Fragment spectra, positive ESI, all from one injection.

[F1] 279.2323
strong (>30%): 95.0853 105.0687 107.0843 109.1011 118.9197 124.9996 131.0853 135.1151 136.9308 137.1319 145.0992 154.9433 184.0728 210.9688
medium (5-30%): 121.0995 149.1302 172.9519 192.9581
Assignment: Small ions: 137.1319 C10H17+, 109.1011 C8H13+, 95.0853 C7H11+. tR 8.9 min.

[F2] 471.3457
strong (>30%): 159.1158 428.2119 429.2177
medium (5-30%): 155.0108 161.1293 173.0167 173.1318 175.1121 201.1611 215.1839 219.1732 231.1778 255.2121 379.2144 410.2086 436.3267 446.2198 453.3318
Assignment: Composition C30H47O4+; not identified further. Some main peaks are unassigned, so the spectrum may be mixed. tR 9.6 min.

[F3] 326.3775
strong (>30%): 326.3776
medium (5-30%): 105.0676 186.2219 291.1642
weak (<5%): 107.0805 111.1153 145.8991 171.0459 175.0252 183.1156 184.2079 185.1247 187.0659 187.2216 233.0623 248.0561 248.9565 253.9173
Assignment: [M]+ of C22H48N; a weak lead is Didecyl-dimethylammonium, CCCCCCCCCC[N+](C)(C)CCCCCCCCCC or something close to it. tR 10.1 min.

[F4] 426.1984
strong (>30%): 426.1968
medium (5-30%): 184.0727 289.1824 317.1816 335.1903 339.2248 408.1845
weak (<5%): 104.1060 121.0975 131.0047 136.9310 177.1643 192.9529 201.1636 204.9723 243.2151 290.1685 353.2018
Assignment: Mass differences fit H2O to 408.1845. Small ions: 104.1060 C5H14NO+. tR 8.9 min.

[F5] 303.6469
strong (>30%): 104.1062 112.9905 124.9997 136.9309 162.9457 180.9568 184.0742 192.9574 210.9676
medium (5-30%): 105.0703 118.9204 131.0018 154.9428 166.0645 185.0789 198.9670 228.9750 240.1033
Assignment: Unknown. tR 8.6 min.

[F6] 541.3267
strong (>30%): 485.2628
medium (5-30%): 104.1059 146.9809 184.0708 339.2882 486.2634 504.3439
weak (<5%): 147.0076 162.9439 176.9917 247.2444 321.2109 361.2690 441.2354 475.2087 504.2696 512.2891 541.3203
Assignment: Mass differences fit C4H8 to 485.2628. Small ions: 104.1059 C5H14NO+. tR 9.0 min.

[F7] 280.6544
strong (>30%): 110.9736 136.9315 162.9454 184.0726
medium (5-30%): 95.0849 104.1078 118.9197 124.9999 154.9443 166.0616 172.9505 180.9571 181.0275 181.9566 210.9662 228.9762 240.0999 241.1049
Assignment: Reads as inorganic or metal-containing ion. This scan alone may not settle the call. tR 8.8 min.

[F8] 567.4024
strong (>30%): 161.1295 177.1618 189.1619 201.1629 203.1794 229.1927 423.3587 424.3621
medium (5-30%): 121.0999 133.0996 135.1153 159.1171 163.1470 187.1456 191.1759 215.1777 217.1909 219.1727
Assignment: Composition C36H55O5+; not identified further. This scan alone may not settle the call. tR 10.2 min.
Peak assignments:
121.0999 = C9H13+
133.0996 = C10H13+
135.1153 = C10H15+
159.1171 = C12H15+
163.1470 = C12H19+
177.1618 = C13H21+
189.1619 = C14H21+
201.1629 = C15H21+
203.1794 = C15H23+
215.1777 = C16H23+
219.1727 = C15H23O+
229.1927 = C17H25+
423.3587 = C30H47O+

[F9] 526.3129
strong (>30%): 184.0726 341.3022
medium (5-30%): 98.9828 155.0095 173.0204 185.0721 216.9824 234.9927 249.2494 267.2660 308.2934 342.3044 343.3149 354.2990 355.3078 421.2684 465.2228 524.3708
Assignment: A weak lead: LPS 18:0, C24H48NO9P, [M+H]+. tR 9.4 min.
Peak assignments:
98.9828 = H4O4P+
155.0095 = C3H8O5P+
173.0204 = C3H10O6P+
184.0726 = C5H15NO4P+
267.2660 = C18H35O+
308.2934 = C20H38NO+
341.3022 = C21H41O3+
354.2990 = C21H40NO3+
421.2684 = C21H42O6P+

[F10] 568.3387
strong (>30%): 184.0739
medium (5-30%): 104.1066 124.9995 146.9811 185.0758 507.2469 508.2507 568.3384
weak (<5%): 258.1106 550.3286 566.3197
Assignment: Likely the lipid LPC 22:6 (C30H50NO7P, [M+H]+). tR 8.6 min.
Peak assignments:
104.1066 = C5H14NO+
124.9995 = C2H6O4P+
184.0739 = C12H10NO+
550.3286 = C30H49NO6P+ (H2O lost)
568.3384 = C30H51NO7P+ (precursor)

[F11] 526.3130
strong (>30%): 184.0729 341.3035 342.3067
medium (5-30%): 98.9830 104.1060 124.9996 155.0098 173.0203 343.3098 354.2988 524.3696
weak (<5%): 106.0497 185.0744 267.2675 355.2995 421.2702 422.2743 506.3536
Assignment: A weak lead: LPS 18:0, C24H48NO9P, [M+H]+. tR 9.6 min.
Peak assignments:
98.9830 = H4O4P+
104.1060 = C5H14NO+
106.0497 = C3H8NO3+
124.9996 = C2H6O4P+
155.0098 = C3H8O5P+
173.0203 = C3H10O6P+
184.0729 = C5H15NO4P+
267.2675 = C18H35O+
341.3035 = C21H41O3+
354.2988 = C21H40NO3+

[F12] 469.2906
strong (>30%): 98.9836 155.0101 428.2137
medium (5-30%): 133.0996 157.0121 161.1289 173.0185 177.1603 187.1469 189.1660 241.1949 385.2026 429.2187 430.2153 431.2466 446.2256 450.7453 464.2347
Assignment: No confident match or formula. tR 9.4 min.

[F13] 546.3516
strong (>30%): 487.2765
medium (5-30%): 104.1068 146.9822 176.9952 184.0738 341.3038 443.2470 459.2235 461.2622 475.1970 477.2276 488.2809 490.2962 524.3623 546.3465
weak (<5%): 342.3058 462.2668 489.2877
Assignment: A weak lead: LPC 18:0, C26H54NO7P, [M+Na]+. tR 9.5 min.
Peak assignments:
104.1068 = C5H14NO+
184.0738 = C12H10NO+
341.3038 = C21H41O3+
461.2622 = C21H43NaO7P+ (C5H11N lost)
487.2765 = C23H45NaO7P+ (C3H9N lost)
546.3465 = C26H54NNaO7P+ (precursor)

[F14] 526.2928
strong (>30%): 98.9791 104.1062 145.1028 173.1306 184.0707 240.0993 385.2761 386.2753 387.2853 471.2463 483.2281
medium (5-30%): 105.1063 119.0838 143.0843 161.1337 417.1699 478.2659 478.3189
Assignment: Ion formula probably C27H45NO7P+. tR 8.6 min.

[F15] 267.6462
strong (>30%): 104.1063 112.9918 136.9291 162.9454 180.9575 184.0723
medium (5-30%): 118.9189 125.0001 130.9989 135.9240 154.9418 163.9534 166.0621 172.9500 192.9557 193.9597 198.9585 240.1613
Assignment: Reads as inorganic or metal-containing ion. This scan alone may not settle the call. tR 8.7 min.

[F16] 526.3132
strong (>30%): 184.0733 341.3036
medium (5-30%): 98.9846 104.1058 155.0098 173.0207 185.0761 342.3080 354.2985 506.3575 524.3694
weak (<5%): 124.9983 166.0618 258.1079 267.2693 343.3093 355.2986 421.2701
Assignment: A weak lead: LPS 18:0, C24H48NO9P, [M+H]+. tR 9.5 min.
Peak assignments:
98.9846 = H4O4P+
104.1058 = C5H14NO+
155.0098 = C3H8O5P+
173.0207 = C3H10O6P+
341.3036 = C21H41O3+
354.2985 = C21H40NO3+

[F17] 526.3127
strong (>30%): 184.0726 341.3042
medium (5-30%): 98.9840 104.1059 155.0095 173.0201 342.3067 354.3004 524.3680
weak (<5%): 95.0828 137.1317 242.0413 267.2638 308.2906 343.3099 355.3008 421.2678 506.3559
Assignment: A weak lead: LPS 18:0, C24H48NO9P, [M+H]+. tR 9.6 min.
Peak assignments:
98.9840 = H4O4P+
104.1059 = C5H14NO+
155.0095 = C3H8O5P+
173.0201 = C3H10O6P+
184.0726 = C5H15NO4P+
341.3042 = C21H41O3+
354.3004 = C21H40NO3+

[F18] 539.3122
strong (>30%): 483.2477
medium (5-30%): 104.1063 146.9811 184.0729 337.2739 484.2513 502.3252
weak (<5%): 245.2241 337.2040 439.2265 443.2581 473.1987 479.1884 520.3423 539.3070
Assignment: Mass differences fit C4H8 to 483.2477. Small ions: 104.1063 C5H14NO+. tR 8.5 min.

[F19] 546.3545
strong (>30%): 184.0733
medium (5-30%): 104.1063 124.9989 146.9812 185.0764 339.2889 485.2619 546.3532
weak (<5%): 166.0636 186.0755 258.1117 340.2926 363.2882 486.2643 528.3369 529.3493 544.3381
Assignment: Likely the lipid LPC 20:3 (C28H52NO7P, [M+H]+). tR 8.9 min.
Peak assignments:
104.1063 = C5H14NO+
124.9989 = C2H6O4P+
339.2889 = C21H39O3+
546.3532 = C28H53NO7P+ (precursor)

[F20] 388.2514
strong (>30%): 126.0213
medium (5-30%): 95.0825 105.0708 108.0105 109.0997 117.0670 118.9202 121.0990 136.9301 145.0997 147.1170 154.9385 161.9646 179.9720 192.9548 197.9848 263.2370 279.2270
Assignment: Likely the lipid FA 18:2 amide of taurine (C20H37NO4S, [M+H]+). tR 8.9 min.
Peak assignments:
108.0105 = C2H6NO2S+
109.0997 = C8H13+
126.0213 = C2H8NO3S+
145.0997 = C11H13+
147.1170 = C11H15+
263.2370 = C18H31O+

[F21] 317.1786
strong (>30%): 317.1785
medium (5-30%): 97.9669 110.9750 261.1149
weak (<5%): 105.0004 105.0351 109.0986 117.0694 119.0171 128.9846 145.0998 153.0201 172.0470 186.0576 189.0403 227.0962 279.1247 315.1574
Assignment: Mass differences fit C4H8 to 261.1149. Small ions: 117.0694 C9H9+. tR 10.4 min.

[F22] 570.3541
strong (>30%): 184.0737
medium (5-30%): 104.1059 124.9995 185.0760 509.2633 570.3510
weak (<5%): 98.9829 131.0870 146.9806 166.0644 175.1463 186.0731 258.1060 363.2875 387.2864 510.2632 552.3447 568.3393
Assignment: Likely the lipid LPC 22:5 (C30H52NO7P, [M+H]+). tR 8.8 min.
Peak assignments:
104.1059 = C5H14NO+
124.9995 = C2H6O4P+
552.3447 = C30H51NO6P+ (H2O lost)
570.3510 = C30H53NO7P+ (precursor)

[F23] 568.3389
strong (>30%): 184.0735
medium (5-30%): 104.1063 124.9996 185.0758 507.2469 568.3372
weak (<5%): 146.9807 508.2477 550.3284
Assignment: Likely the lipid LPC 22:6 (C30H50NO7P, [M+H]+). tR 8.6 min.
Peak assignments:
104.1063 = C5H14NO+
124.9996 = C2H6O4P+
568.3372 = C30H51NO7P+ (precursor)

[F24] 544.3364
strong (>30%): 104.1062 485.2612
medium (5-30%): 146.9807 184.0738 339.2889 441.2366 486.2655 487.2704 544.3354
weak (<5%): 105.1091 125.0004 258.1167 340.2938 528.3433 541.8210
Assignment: Ion formula probably C26H52NNaO7P+. Likely class: Glycerophospholipids. This scan alone may not settle the call. tR 9.0 min.
Peak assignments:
104.1062 = C5H14NO+
146.9807 = C2H5NaO4P+
184.0738 = C12H10NO+
339.2889 = C21H39O3+
441.2366 = C21H39NaO6P+
485.2612 = C23H43NaO7P+ (C3H9N lost)
544.3354 = C26H52NNaO7P+ (precursor)

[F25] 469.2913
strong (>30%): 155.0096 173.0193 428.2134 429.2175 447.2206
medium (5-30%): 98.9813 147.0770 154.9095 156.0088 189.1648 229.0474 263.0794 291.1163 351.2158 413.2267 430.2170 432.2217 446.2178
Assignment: Ion formula probably C22H46O8P+. Some main peaks are unassigned, so the spectrum may be mixed. tR 9.5 min.

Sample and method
Sample origin: Mus musculus
MS platform: maXis
Preparation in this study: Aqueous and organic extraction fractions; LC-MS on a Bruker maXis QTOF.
Study design: Control mouse dataset with aqueous (A) and organic (B) extraction fractions of numbered samples, plus chow, stool, control and QC samples. Runs are triplicate injections of each sample.
Sample metadata: extract: aqueous
Project: Mouse dataset
